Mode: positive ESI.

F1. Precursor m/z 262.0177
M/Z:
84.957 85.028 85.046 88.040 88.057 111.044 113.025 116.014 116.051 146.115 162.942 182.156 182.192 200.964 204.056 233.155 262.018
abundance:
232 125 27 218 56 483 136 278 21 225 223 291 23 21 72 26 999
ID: No annotation. Retention 176 s.

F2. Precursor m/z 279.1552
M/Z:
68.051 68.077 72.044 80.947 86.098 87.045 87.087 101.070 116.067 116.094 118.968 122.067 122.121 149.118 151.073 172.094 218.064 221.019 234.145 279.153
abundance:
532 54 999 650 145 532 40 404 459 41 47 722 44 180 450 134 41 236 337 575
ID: Fragments with one fitting formula: 101.070 C4H9N2O+, 72.044 C3H6NO+. Retention 138 s.

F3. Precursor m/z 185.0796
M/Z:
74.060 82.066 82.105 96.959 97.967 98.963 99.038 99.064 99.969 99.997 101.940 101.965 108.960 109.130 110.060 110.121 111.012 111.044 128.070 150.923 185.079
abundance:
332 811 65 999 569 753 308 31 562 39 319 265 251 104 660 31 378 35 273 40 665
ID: Fragments with one fitting formula: 110.060 C6H8NO+, 82.066 C5H8N+, 74.060 C3H8NO+. Retention 177 s.

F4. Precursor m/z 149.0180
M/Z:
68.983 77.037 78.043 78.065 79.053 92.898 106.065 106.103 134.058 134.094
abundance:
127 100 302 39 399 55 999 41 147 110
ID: Not annotated. Retention 146 s.

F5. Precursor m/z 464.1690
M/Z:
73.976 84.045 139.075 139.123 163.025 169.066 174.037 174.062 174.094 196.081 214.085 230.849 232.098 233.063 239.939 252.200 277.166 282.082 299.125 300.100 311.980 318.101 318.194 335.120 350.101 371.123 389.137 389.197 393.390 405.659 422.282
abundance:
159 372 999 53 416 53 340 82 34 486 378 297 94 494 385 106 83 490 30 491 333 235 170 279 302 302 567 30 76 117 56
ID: Losses from the precursor: C2H5NO2 to 389.137. Fragments with one fitting formula: 139.123 C8H15N2+, 84.045 C4H6NO+. Retention 166 s.

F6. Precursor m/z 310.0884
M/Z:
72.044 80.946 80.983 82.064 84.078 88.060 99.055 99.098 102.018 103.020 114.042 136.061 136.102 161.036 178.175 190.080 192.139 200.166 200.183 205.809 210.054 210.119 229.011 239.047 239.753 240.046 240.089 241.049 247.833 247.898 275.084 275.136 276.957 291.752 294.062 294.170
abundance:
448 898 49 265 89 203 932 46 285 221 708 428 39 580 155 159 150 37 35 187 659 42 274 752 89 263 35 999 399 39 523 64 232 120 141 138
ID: Fragments with one fitting formula: 102.018 C3H4NO3+, 99.055 C4H7N2O+, 72.044 C3H6NO+. Retention 171 s.

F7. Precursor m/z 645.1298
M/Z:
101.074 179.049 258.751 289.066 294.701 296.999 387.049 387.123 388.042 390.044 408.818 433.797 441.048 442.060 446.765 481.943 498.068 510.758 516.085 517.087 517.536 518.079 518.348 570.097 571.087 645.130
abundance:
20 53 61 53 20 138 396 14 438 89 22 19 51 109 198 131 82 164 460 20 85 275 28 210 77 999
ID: Losses from the precursor: C2H5NO2 to 570.097, C5H7NO3 to 516.085. Retention 174 s.

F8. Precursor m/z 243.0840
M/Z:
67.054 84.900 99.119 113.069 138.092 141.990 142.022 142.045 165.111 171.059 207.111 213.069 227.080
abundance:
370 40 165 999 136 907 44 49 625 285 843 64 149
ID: Fragments with one fitting formula: 138.092 C8H12NO+, 67.054 C5H7+. Retention 139 s.

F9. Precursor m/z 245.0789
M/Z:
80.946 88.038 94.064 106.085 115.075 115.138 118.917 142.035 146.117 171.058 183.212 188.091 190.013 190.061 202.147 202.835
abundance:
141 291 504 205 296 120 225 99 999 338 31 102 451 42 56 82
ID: Fragments with one fitting formula: 106.085 C4H12NO2+, 94.064 C6H8N+, 88.038 C3H6NO2+. Retention 171 s.

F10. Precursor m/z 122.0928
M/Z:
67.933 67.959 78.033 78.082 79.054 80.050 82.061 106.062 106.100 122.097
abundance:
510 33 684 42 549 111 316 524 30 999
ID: Unassigned. Retention 141 s.

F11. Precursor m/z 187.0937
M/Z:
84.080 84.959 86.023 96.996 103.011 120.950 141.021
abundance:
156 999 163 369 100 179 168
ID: Fragments with one fitting formula: 84.080 C5H10N+. Retention 185 s.

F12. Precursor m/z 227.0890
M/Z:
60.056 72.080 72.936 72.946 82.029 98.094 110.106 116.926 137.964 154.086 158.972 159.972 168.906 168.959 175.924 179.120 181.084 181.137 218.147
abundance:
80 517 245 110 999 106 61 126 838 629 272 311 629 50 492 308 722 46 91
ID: Losses from the precursor: CH2O2 to 181.084. Fragments with one fitting formula: 154.086 C8H12NO2+, 82.029 C4H4NO+, 72.080 C4H10N+. Retention 182 s.

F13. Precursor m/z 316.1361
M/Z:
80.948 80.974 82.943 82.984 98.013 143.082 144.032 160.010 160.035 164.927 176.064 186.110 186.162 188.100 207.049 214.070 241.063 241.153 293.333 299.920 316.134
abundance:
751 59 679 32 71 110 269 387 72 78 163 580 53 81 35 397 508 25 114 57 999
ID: Best ion formula, uncertain: C12H23NNaO7+. Another ion of the same compound would help confirm this. Much of the strong signal is not assigned to this ion. Retention 138 s.

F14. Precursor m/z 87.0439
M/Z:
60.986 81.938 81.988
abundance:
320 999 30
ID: Ion C4H7O2+, likely [M+H]+ of C4H6O2; structure open. Much of the strong signal is not assigned to this ion. Retention 179 s.

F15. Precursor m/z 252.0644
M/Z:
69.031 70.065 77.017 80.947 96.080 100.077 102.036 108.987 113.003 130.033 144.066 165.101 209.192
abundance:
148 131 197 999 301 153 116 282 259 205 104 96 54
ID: Fragments with one fitting formula: 96.080 C6H10N+, 70.065 C4H8N+. Retention 136 s.

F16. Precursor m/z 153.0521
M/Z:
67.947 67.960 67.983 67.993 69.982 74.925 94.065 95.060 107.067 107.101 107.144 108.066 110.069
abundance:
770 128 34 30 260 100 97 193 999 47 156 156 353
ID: Fragments with one fitting formula: 95.060 C5H7N2+. Retention 141 s.

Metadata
Source: Homo sapiens
MS platform: 6540 Q-TOF LC/MS
Sample metadata: treatment: anti-CD3/CD28 antibodies; material: MAIT cells (CD161+ TCR Va7.2+), intracellular extract; time: 16 h
Data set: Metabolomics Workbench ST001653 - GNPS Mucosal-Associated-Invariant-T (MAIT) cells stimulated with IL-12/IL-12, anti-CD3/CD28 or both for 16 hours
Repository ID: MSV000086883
